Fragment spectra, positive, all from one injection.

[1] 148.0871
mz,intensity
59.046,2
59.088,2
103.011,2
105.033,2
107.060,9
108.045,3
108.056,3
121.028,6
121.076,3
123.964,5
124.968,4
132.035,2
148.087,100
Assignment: Ion formula C8H10N3+; adduct and structure open. This scan alone may not settle the call. Elutes at 9.5 min.

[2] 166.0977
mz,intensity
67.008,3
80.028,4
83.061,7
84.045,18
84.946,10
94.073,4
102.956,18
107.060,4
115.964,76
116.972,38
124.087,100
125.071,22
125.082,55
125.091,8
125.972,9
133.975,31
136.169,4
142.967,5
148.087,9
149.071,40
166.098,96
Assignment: Ion formula C8H12N3O+; adduct and structure open. This scan alone may not settle the call. Elutes at 9.6 min.

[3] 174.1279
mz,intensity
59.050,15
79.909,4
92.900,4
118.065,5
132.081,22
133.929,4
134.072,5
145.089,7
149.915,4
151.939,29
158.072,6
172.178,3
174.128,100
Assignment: Tentative composition C12H16N+. Elutes at 9.5 min.

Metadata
Species: Homo sapiens
Instrument: Q Exactive
Study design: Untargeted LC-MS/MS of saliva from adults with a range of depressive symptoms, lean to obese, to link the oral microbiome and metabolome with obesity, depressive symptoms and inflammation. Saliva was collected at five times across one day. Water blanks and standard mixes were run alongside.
Material: saliva
Extract: 80% methanol
Time: 10:00 h
Data set: SEED - Saliva Dataset
